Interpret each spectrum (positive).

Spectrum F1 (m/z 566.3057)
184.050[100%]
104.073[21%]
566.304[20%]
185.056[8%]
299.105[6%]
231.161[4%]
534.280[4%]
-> Formula candidates: C32H44N3O4S+ (72% of fragment height). Observed at 2.9 min.

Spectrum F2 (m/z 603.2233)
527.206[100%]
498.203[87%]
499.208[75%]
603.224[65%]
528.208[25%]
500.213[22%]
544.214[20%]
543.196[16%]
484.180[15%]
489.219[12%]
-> Best ion formula, uncertain: C35H31N4O6+. Observed at 3.9 min.

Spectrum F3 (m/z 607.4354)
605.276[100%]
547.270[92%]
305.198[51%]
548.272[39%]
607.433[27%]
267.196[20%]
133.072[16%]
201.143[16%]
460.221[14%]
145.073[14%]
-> Unknown. Observed at 4.2 min.

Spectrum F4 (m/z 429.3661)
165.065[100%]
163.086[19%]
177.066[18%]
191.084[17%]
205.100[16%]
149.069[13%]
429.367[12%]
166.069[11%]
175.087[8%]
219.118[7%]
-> Fragments with one fitting formula: 165.065 C8H9N2O2+, 163.086 C9H11N2O+. Observed at 5.7 min.

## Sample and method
Source: Pseudo-nitzschia multistriata
MS platform: impact HD
Study design: and exo-metabolomes of different Pseudo-nitzschia multistriata diatom strains were profiled by LC-MS/MS. Cell pellets (endometabolome) and culture medium extracts (exometabolome) from many strains were analysed, together with medium blanks and QC runs.
Material: cells (endometabolome)
Study: Pseudo-nitzschia multistriata
Keywords: Pseudo-nitzschia, Natural Products, Endometabolome, Exometabolome
